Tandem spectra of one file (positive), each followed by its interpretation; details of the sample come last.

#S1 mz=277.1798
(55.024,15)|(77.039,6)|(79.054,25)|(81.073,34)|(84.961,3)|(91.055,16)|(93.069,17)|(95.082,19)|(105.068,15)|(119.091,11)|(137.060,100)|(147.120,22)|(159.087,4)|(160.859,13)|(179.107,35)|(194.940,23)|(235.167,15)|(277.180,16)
C17H25O3+; most likely C17H24O3 as [M+H]+. No structure assigned. Retention time: 23.8 min.

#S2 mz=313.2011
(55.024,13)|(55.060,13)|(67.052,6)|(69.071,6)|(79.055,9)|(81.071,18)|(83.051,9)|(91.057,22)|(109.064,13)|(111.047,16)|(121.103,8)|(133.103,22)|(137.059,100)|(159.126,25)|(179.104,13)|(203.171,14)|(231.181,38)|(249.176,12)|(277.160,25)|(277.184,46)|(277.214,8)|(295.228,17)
Tentative composition C17H29O5+. Some main peaks are unassigned, so the spectrum may be mixed. Retention time: 23.8 min.

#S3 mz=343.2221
(55.059,11)|(57.073,28)|(72.083,77)|(86.097,95) = C5H12N+|(95.084,5)|(101.017,10)|(101.025,15)|(132.105,56)|(184.132,100) = C10H18NO2+ (C7H13NO3 lost)|(201.158,7)
C17H31N2O5+; most likely C17H30N2O5 as [M+H]+. No structure assigned. Class: Carboxylic acids and derivatives. Retention time: 23.8 min.

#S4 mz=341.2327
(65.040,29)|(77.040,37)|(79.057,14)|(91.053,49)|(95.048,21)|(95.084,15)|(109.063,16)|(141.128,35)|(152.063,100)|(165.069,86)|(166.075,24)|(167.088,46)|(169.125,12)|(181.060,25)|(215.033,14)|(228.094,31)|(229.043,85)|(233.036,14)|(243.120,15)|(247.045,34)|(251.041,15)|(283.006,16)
Fragments with one fitting formula: 77.040 C6H5+. Retention time: 24.0 min.

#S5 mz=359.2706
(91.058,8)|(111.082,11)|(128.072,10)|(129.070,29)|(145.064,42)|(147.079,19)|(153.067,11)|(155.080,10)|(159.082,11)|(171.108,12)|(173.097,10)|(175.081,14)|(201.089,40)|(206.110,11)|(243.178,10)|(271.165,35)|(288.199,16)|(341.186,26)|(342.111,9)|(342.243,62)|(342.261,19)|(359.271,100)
Fragments with one fitting formula: 129.070 C10H9+. Retention time: 24.0 min.

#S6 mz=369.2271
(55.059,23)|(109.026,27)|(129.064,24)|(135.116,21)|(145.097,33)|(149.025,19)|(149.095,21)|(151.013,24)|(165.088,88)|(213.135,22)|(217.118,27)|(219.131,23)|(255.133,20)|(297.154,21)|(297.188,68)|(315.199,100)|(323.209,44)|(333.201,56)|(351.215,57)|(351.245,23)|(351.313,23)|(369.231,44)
C20H33O6+; most likely C20H32O6 as [M+H]+. No structure assigned. Some main peaks are unassigned, so the spectrum may be mixed. Retention time: 24.0 min.

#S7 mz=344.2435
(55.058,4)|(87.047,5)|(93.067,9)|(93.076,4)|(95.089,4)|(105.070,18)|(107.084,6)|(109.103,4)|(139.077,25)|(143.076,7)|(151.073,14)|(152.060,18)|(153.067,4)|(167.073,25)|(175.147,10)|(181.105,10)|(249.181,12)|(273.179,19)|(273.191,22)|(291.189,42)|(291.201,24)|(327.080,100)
Tentative composition C18H34NO5+. Some main peaks are unassigned, so the spectrum may be mixed. Retention time: 24.0 min.

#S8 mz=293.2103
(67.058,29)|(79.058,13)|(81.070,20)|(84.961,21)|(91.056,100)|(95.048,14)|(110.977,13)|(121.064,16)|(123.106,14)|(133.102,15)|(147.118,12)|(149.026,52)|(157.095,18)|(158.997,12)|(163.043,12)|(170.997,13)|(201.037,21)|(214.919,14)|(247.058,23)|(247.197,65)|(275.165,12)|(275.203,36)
The ion is C18H29O3+. Retention time: 24.1 min.

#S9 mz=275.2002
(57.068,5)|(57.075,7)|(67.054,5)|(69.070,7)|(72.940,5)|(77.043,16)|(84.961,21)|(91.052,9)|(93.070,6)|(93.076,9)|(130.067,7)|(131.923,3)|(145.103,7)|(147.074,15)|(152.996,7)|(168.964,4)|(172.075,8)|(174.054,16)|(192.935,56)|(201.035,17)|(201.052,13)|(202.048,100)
Tentative composition C18H27O2+. Some main peaks are unassigned, so the spectrum may be mixed. Retention time: 24.1 min.

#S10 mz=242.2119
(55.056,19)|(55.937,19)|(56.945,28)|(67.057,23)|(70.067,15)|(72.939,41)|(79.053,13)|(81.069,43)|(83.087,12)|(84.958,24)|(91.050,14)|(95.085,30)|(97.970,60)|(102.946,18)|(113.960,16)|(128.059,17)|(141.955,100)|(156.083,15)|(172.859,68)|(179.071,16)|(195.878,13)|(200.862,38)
Tentative composition C14H28NO2+. Some main peaks are unassigned, so the spectrum may be mixed. Retention time: 24.1 min.

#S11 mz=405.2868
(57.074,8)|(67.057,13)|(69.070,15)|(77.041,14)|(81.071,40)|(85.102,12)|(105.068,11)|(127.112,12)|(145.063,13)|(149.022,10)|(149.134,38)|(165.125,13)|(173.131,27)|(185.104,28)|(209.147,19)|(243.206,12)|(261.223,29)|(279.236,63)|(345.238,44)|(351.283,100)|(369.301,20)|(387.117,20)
Fragments with one fitting formula: 85.102 C6H13+, 81.071 C6H9+, 69.070 C5H9+. Retention time: 24.1 min.

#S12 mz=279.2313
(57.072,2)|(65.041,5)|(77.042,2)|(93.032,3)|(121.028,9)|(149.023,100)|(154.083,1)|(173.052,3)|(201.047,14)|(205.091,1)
Tentative composition C18H31O2+. This spectrum alone may not be enough to confirm it. Some main peaks are unassigned, so the spectrum may be mixed. Retention time: 24.2 min.

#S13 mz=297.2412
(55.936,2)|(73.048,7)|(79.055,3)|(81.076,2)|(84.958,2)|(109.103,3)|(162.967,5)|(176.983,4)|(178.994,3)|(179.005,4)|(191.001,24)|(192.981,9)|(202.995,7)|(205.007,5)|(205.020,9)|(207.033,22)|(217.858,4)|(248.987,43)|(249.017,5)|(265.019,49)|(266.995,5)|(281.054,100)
Likely siloxane background ion. Retention time: 24.2 min.

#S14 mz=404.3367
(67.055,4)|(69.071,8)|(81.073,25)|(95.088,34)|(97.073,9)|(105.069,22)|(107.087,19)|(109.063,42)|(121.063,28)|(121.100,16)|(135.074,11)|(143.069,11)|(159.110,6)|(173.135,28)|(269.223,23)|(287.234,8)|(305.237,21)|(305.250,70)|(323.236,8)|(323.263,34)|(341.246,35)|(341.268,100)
Fragments with one fitting formula: 107.087 C8H11+, 69.071 C5H9+. Retention time: 24.2 min.

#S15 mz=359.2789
(55.059,12)|(79.057,24)|(81.074,20)|(91.055,5) = C7H7+|(93.071,55) = C7H9+|(95.085,51) = C7H11+|(109.065,100) = C7H9O+|(121.102,6) = C9H13+|(123.117,24) = C9H15+|(125.060,31) = C7H9O2+|(128.063,25) = C10H8+•|(135.115,25)|(137.101,13)|(147.118,13) = C11H15+|(149.132,40) = C11H17+|(189.164,8) = C14H21+ (C6H18O5 lost)|(305.258,57)|(323.263,20)|(341.270,81) = C20H37O4+ (H2O lost)|(342.095,20)
Tentative composition C20H39O5+. Retention time: 24.3 min.

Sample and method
Source given for the study: vinegar
Instrument: Agilent 5977B,  TripleTOF5600
Material: commercial vinegar
Data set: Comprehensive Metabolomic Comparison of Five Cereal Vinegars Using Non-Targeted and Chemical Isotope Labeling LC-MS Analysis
